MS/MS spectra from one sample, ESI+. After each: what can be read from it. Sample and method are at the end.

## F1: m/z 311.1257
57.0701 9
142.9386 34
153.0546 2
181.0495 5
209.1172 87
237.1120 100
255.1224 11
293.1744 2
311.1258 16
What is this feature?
Tentative composition C17H20NaO4+. This ion alone may not settle the call. (p = 0.51). Elutes at 1059 s.

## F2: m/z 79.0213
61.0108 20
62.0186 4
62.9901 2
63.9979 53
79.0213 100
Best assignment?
Neutral losses: H2O to 61.0108. Peaks explained: 62.9901 CH3OS+, 61.0108 C2H5S+. [M+H]+ of C2H6OS: Dimethyl sulfoxide, C[S+](C)[O-]. (p = 0.90). Elutes at 1059 s.
Chance of each structure for C2H6OS [M+H]+: Dimethyl sulfoxide, C[S+](C)[O-] (90%) | something else (10%)

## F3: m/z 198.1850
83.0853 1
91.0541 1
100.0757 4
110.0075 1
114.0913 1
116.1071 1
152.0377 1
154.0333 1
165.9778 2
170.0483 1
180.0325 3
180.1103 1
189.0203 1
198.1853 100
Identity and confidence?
The ion is C12H24NO+. A better scan would help confirm this. Elutes at 1059 s.

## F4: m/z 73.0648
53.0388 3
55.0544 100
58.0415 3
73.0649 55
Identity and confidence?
Neutral losses: H2O to 55.0544. Ion C4H9O+, likely [M+H]+ of C4H8O; structure open. Class: Organooxygen compounds. (p = 0.95). Elutes at 1060 s.
Chance of each structure for C4H8O [M+H]+: Butanone, CCC(C)=O (47%) | 2-methylpropanal, CC(C)C=O (11%) | something else (42%)

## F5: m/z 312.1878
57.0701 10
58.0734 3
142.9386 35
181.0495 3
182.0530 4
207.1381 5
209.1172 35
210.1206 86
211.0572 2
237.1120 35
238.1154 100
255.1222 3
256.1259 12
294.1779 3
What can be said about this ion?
Neutral losses: C4H8 to 256.1259. By mass alone: 57.0701 C4H9+. Elutes at 1060 s.

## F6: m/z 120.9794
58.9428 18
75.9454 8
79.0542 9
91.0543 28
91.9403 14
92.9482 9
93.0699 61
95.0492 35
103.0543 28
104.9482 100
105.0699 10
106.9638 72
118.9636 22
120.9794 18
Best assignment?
Likely nickel adduct ion: NiC2H7O2+. (p = 0.88). Elutes at 1061 s.

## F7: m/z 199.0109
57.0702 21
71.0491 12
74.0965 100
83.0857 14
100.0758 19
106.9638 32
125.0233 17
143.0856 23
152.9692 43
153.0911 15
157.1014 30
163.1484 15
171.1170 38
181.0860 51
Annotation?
Likely nickel adduct ion: NiC4H13O5+. (p = 0.73). Elutes at 1062 s.

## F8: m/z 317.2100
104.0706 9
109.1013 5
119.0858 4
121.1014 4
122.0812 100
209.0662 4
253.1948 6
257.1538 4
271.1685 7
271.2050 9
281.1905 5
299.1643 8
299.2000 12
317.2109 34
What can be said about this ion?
Neutral losses: H2O to 299.2000. Assigned ions: 299.2000 C20H27O2+, 281.1905 C20H25O+, 271.2050 C19H27O+, 271.1685 C18H23O2+, 253.1948 C19H25+, 109.1013 C8H13+. Tentative composition C20H29O3+. Elutes at 1062 s.

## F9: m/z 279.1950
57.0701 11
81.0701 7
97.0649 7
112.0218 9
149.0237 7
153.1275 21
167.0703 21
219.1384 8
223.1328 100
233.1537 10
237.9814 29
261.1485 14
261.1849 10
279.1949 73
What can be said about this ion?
Neutral losses: H2O to 261.1849, C2H6O to 233.1537, C4H8 to 223.1328. Main product ions: 223.1328 C13H19O3+, 167.0703 C9H11O3+, 153.1275 C10H17O+, 57.0701 C4H9+. Ion C17H27O3+, likely [M+H]+ of C17H26O3; structure open. (p = 0.75). Elutes at 1062 s.

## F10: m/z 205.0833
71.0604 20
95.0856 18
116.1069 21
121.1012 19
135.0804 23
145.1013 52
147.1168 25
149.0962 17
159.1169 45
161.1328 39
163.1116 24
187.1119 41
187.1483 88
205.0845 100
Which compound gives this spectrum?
The ion is C10H14NaO3+. This ion alone may not settle the call. Elutes at 1062 s.

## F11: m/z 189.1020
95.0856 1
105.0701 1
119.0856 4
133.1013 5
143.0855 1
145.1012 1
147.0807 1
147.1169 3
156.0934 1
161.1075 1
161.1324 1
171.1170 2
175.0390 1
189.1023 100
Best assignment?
Neutral losses: CO to 161.1075. Tentative composition C11H13N2O+. (p = 0.79). Elutes at 1062 s.
Chance of each structure for C11H12N2O [M+H]+: Antipyrine, Cc1cc(=O)n(-c2ccccc2)n1C (21%) | something else (79%)

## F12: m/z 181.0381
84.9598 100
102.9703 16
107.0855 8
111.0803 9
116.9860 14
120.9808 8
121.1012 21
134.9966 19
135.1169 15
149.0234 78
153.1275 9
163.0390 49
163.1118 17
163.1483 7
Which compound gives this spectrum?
Likely calcium adduct ion: CaC4H13O5+. (p = 0.87). Elutes at 1063 s.

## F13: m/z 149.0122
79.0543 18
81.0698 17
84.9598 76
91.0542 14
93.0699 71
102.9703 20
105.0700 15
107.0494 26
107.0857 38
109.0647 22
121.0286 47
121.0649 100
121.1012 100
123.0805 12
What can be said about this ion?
Neutral losses: C2H6O to 102.9703. Elutes at 1065 s.

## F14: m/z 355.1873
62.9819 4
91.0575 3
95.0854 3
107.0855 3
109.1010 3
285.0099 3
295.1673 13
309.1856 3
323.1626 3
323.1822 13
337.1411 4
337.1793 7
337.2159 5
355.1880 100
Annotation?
Neutral losses: C2H4O2 to 295.1673. Peaks explained: 323.1626 C19H24NaO3+, 295.1673 C18H24NaO2+, 109.1010 C8H13+, 107.0855 C8H11+, 95.0854 C7H11+. Ion C20H28NaO4+, likely [M+Na]+ of C20H28O4; structure open. Elutes at 1066 s.

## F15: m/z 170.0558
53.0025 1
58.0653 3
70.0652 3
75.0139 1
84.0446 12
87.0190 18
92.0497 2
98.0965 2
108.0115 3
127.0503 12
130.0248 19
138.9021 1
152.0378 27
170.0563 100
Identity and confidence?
Neutral losses: HNCO to 127.0503. By mass alone: 127.0503 C5H7N2O2+, 92.0497 C6H6N+, 84.0446 C4H6NO+, 70.0652 C4H8N+. Elutes at 1066 s.

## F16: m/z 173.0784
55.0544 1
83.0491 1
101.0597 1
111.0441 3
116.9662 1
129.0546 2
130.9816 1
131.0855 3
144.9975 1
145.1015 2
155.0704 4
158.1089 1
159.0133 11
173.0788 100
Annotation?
Tentative composition C6H14NaO4+. This ion alone may not settle the call. Elutes at 1067 s.

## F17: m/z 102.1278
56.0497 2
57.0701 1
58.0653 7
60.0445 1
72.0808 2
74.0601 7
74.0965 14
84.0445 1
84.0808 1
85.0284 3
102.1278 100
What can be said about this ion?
Neutral losses: C2H4 to 74.0965. Fragments: 74.0965 C4H12N+, 72.0808 C4H10N+, 58.0653 C3H8N+. Tentatively Triethylamine, CCN(CC)CC (C6H15N, [M+H]+). (p = 0.56). Elutes at 1067 s.
Chance of each structure for C6H15N [M+H]+: Triethylamine, CCN(CC)CC (56%) | something else (44%)

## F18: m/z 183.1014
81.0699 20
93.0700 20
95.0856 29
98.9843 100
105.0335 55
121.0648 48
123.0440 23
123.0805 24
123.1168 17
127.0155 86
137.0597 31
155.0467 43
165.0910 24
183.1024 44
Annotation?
Neutral losses: H2O to 165.0910, C2H6O to 137.0597, C2H4O2 to 123.0805. Fragments: 121.0648 C8H9O+, 105.0335 C7H5O+. Ion C10H15O3+, likely [M+H]+ of C10H14O3; structure open. (p = 0.79). Elutes at 1068 s.

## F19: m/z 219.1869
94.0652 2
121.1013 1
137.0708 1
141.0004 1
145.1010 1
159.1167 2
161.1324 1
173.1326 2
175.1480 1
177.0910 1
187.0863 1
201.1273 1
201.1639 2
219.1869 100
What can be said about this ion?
By mass alone: 173.1326 C13H17+, 161.1324 C12H17+, 159.1167 C12H15+, 145.1010 C11H13+, 121.1013 C9H13+, 94.0652 C6H8N+. Elutes at 1070 s.

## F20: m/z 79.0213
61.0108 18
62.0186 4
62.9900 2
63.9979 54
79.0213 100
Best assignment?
Neutral losses: H2O to 61.0108. [M+H]+ of C2H6OS: Dimethyl sulfoxide, C[S+](C)[O-]. (p = 0.90). Elutes at 1070 s.
Chance of each structure for C2H6OS [M+H]+: Dimethyl sulfoxide, C[S+](C)[O-] (90%) | something else (10%)

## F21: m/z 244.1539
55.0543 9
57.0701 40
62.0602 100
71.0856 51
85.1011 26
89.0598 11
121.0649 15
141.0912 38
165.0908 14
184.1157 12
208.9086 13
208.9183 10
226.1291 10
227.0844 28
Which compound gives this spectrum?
Tentative composition C12H22NO4+. Class: Phenol ethers. A better scan would help confirm this. (p = 0.89). Elutes at 1070 s.

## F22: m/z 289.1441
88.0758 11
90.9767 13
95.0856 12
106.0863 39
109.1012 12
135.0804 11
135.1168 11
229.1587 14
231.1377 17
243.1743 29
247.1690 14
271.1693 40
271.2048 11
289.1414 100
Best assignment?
Tentative composition C17H21O4+. A better scan would help confirm this. (p = 0.81). Elutes at 1070 s.

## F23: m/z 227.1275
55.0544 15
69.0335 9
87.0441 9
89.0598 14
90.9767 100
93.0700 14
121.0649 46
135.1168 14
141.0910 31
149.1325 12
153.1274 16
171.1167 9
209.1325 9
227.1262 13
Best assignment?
Neutral losses: C2H2O3 to 153.1274. The ion is C12H19O4+. A better scan would help confirm this. (p = 0.92). Elutes at 1071 s.

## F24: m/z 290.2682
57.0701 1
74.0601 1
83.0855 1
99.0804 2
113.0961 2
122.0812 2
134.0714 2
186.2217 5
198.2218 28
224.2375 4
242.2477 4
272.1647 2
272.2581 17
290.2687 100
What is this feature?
Neutral losses: H2O to 272.2581. Tentatively 2-(dodecylamino)-2-(hydroxymethyl)propane-1,3-diol, CCCCCCCCCCCCNC(CO)(CO)CO or a related isomer (C16H35NO3, [M+H]+). (p = 0.64). Elutes at 1071 s.
Chance of each structure for C16H35NO3 [M+H]+: 2-(dodecylamino)-2-(hydroxymethyl)propane-1,3-diol, CCCCCCCCCCCCNC(CO)(CO)CO (64%) | something else (36%)

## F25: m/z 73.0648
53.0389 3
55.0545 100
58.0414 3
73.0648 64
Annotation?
Neutral losses: H2O to 55.0545. Ion C4H9O+, likely [M+H]+ of C4H8O; structure open. Class: Organooxygen compounds. (p = 0.95). Elutes at 1071 s.
Chance of each structure for C4H8O [M+H]+: Butanone, CCC(C)=O (47%) | 2-methylpropanal, CC(C)C=O (11%) | something else (42%)

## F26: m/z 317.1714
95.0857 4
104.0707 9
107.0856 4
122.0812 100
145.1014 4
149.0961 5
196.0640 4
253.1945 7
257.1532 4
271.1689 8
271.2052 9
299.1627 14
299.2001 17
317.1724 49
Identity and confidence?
Tentative composition C17H26NaO4+. A better scan would help confirm this. Elutes at 1072 s.

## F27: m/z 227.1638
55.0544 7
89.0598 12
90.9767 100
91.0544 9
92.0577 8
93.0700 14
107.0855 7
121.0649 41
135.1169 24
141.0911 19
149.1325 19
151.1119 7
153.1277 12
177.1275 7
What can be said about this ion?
Assigned ions: 135.1169 C10H15+, 121.0649 C8H9O+. Ion C13H23O3+, likely [M+H]+ of C13H22O3; structure open. (p = 0.85). Elutes at 1075 s.
Chance of each structure for C13H22O3 [M+H]+: Methyl dihydrojasmonate, CCCCCC1C(=O)CCC1CC(=O)OC (13%) | something else (87%)

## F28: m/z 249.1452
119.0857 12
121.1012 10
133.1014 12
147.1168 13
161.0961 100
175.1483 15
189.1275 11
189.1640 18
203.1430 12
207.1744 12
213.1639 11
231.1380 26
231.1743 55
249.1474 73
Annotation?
Fragments: 175.1483 C13H19+, 161.0961 C11H13O+, 147.1168 C11H15+, 133.1014 C10H13+. Tentative composition C13H22NaO3+. (p = 0.51). Elutes at 1075 s.

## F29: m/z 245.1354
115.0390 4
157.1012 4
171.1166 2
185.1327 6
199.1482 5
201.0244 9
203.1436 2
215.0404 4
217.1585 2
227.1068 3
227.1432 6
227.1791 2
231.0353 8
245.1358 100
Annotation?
By mass alone: 171.1166 C13H15+, 157.1012 C12H13+. Elutes at 1076 s.

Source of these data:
Acquired on: Q Exactive HF
Method: LC-HRMS Q Exactive HF, positive mode
Material: river surface water
Extract: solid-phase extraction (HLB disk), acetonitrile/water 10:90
Setting: river, Luxembourg monitoring
Study: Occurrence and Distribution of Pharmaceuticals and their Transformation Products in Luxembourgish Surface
